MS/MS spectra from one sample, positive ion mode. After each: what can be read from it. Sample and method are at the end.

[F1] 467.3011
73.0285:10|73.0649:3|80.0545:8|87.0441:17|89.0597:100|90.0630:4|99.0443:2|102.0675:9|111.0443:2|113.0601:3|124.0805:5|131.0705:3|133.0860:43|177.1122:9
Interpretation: Likely multiply charged ion. This ion alone may not settle the call. Confidence 0.90. The spectrum may be mixed. Observed at 3.8 min. CE 30.

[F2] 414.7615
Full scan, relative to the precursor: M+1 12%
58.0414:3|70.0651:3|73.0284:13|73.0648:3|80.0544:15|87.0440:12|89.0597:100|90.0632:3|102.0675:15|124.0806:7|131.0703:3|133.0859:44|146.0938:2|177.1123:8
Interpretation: Likely multiply charged ion. This ion alone may not settle the call. Confidence 0.90. Observed at 3.8 min. CE 30.

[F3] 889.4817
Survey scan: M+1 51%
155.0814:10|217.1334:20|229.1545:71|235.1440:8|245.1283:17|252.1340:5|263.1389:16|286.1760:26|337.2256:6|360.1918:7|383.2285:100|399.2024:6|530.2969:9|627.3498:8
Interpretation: Tentatively CCC(C)C(NC(=O)C1CCCN1C(=O)CNC(=O)C1CCCN1C(=O)C(Cc1ccccc1)NC(=O)C1CCCN1C(=O)C(Cc1ccc(O)cc1)NC(=O)C(N)C(C)C)C(=O)O or a related isomer (C46H64N8O10, [M+H]+). Confidence 0.51. Observed at 3.9 min. CE 30.
Annotated peaks: m/z 155.0814 C7H11N2O2+; m/z 217.1334 C13H17N2O+; m/z 229.1545 C11H21N2O3+; m/z 235.1440 C13H19N2O2+; m/z 245.1283 C14H17N2O2+; m/z 252.1340 C12H18N3O3+; m/z 263.1389 C14H19N2O3+; m/z 286.1760 C13H24N3O4+; m/z 360.1918 C19H26N3O4+; m/z 627.3498 C32H47N6O7+
Ranked candidates for C46H64N8O10 [M+H]+: 37% CCC(C)C(NC(=O)C1CCCN1C(=O)CNC(=O)C1CCCN1C(=O)C(Cc1ccccc1)NC(=O)C1CCCN1C(=O)C(Cc1ccc(O)cc1)NC(=O)C(N)C(C)C)C(=O)O; 3% CCC(C)C(NC(=O)C1CCCN1C(=O)CNC(=O)C1CCCN1C(=O)C(Cc1ccccc1)NC(=O)C1CCCN1C(=O)C(NC(=O)C(N)Cc1ccc(O)cc1)C(C)C)C(=O)O (in silico); 60% none of these

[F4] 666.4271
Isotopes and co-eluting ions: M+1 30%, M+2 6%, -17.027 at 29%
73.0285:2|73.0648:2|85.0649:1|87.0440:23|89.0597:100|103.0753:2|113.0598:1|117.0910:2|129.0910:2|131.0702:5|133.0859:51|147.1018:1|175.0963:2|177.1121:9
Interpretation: Ion C29H64NO15+, likely [M+NH4]+ of C29H60O15; structure open. Confidence 0.83. Observed at 3.8 min. CE 30.
Annotated peaks: m/z 87.0440 C4H7O2+; m/z 89.0597 C4H9O2+; m/z 131.0702 C6H11O3+; m/z 133.0859 C6H13O3+; m/z 177.1121 C8H17O4+
Ranked candidates for C29H60O15 [M+NH4]+: 16% COCCOCCOCCOCCOCCOCCOCCOCCOCCOCCOCCOCCOCCOCCO; 6% OCCOCCOCCOCCOCCOCCOCCCOCCOCCOCCOCCOCCOCCOCCO (in silico); 78% none of these

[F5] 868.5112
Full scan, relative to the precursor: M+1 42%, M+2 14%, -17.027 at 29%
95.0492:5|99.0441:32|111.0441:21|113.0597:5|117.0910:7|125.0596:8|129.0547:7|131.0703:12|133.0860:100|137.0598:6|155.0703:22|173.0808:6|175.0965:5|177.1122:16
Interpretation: Fragments with one fitting formula: 173.0808 C8H13O4+, 155.0703 C8H11O3+, 137.0598 C8H9O2+, 133.0860 C6H13O3+, 131.0703 C6H11O3+, 129.0547 C6H9O3+, 125.0596 C7H9O2+, 117.0910 C6H13O2+, 113.0597 C6H9O2+, 111.0441 C6H7O2+, 99.0441 C5H7O2+. Possible markers: 133.0860 (polyethylene glycol unit). No confident formula. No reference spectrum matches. Observed at 3.8 min. CE 30.

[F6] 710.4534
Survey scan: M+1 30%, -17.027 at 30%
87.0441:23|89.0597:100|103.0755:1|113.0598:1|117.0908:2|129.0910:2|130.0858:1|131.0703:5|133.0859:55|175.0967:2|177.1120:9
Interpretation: Ion C31H68NO16+, likely [M+NH4]+ of C31H64O16; structure open. Confidence 0.86. Observed at 3.8 min. CE 30.
Annotated peaks: m/z 87.0441 C4H7O2+; m/z 89.0597 C4H9O2+; m/z 131.0703 C6H11O3+; m/z 133.0859 C6H13O3+; m/z 177.1120 C8H17O4+
Ranked candidates for C31H64O16 [M+NH4]+: 15% COCCOCCOCCOCCOCCOCCOCCOCCOCCOCCOCCOCCOCCOCCOCCO; 3% OCCOCCOCCOCCOCCOCCOCCCOCCOCCOCCOCCOCCOCCOCCOCCO (in silico); 3% CC(COCCOCCOCCOCCOCCOCCOCCO)OCCOCCOCCOCCOCCOCCOCCO (in silico); 3% OCCOCCOCCOCCOCCOCCOCCOCCCOCCOCCOCCOCCOCCOCCOCCO (in silico); 76% none of these

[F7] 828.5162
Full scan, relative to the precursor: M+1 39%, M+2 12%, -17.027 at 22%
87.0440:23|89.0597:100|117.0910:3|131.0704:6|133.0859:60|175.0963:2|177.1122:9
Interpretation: Likely OCCOCCOCCOCCOCCOCCOCCOCCOCCOCCOCCOCCOCCOCCOCCOCCOCCOCCO (C36H74O19, [M+NH4]+). Confidence 0.70. Observed at 3.8 min. CE 30.
Annotated peaks: m/z 87.0440 C4H7O2+; m/z 89.0597 C4H9O2+ (piece *CCOCCO); m/z 131.0704 C6H11O3+; m/z 133.0859 C6H13O3+ (piece *CCOCCOCCO); m/z 177.1122 C8H17O4+ (piece *CCOCCOCCOCCO)
Ranked candidates for C36H74O19 [M+NH4]+: 70% OCCOCCOCCOCCOCCOCCOCCOCCOCCOCCOCCOCCOCCOCCOCCOCCOCCOCCO; 30% none of these

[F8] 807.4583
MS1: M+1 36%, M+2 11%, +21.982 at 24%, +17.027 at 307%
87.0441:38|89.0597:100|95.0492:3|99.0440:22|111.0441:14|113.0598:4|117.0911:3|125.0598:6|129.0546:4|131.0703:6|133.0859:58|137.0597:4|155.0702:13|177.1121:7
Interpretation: Fragments with one fitting formula: 155.0702 C8H11O3+, 133.0859 C6H13O3+, 131.0703 C6H11O3+, 125.0598 C7H9O2+, 111.0441 C6H7O2+, 99.0440 C5H7O2+, 89.0597 C4H9O2+, 87.0441 C4H7O2+. Possible markers: 133.0859 (polyethylene glycol unit), 89.0597 (polyethylene glycol unit). No confident formula. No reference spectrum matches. Observed at 3.7 min. CE 30.

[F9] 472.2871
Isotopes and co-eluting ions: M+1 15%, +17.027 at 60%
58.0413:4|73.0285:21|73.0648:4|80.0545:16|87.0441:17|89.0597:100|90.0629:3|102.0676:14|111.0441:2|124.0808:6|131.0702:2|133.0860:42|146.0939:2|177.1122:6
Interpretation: Likely multiply charged ion. This ion alone may not settle the call. Confidence 0.90. Observed at 3.8 min. CE 30.

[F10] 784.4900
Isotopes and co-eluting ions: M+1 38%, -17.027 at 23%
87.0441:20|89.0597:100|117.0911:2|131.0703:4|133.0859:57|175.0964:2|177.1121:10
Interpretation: Likely HO-PEG17-OH, OCCOCCOCCOCCOCCOCCOCCOCCOCCOCCOCCOCCOCCOCCOCCOCCOCCO (C34H70O18, [M+NH4]+). Confidence 0.87. Observed at 3.8 min. CE 30.
Annotated peaks: m/z 87.0441 C4H7O2+; m/z 89.0597 C4H9O2+ (piece *CCOCCO); m/z 131.0703 C6H11O3+; m/z 133.0859 C6H13O3+ (piece *CCOCCOCCO); m/z 177.1121 C8H17O4+ (piece *CCOCCOCCOCCO)
Ranked candidates for C34H70O18 [M+NH4]+: 87% HO-PEG17-OH, OCCOCCOCCOCCOCCOCCOCCOCCOCCOCCOCCOCCOCCOCCOCCOCCOCCO; 13% none of these

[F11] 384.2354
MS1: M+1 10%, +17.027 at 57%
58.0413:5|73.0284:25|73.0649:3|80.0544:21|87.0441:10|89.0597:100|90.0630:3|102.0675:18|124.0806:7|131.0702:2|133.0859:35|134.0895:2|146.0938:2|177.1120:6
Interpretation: Likely multiply charged ion. This ion alone may not settle the call. Confidence 0.90. Observed at 3.7 min. CE 30.

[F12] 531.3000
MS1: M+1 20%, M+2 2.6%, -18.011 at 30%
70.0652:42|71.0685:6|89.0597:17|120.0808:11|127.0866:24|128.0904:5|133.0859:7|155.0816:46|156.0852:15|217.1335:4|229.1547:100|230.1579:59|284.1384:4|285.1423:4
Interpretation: Ion C27H40N5O6+, likely [M+H]+ of C27H39N5O6; structure open. The selected precursor is its M+1 isotope peak. Confidence 0.93. Observed at 3.8 min. CE 30.

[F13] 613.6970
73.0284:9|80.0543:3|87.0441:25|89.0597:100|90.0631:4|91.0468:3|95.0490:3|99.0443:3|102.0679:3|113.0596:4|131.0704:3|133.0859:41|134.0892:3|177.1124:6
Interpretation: Fragments with one fitting formula: 133.0859 C6H13O3+, 89.0597 C4H9O2+, 87.0441 C4H7O2+, 73.0284 C3H5O2+. Possible markers: 133.0859 (polyethylene glycol unit), 89.0597 (polyethylene glycol unit). No confident formula. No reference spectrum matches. The spectrum may be mixed. Observed at 3.9 min. CE 30.

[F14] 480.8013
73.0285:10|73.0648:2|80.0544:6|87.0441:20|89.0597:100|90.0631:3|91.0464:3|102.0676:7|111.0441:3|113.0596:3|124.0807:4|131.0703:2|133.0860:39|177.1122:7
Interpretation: Likely multiply charged ion. This ion alone may not settle the call. Confidence 0.90. The spectrum may be mixed. Observed at 3.8 min. CE 30.

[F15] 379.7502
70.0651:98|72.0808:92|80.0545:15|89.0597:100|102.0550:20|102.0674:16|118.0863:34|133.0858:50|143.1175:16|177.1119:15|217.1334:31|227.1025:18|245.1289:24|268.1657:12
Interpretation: Fragments with one fitting formula: 143.1175 C7H15N2O+, 133.0858 C6H13O3+, 118.0863 C5H12NO2+, 102.0550 C4H8NO2+, 89.0597 C4H9O2+, 72.0808 C4H10N+, 70.0651 C4H8N+. Possible markers: 133.0858 (polyethylene glycol unit), 89.0597 (polyethylene glycol unit), 70.0651 (proline immonium). No confident formula. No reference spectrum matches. The spectrum may be mixed. Observed at 3.7 min. CE 30.

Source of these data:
Source: Lacticaseibacillus casei
Mass spectrometer: Thermo Orbitrap Exploris 120
Medium: MRS
Time: 2 hours
Dose: 1.5 mM
Treatment: hydrogen peroxide oxidative stress
Genotype: evolved strain
Material: bacterial cells
Method: positive ion mode, reversed phase
Project: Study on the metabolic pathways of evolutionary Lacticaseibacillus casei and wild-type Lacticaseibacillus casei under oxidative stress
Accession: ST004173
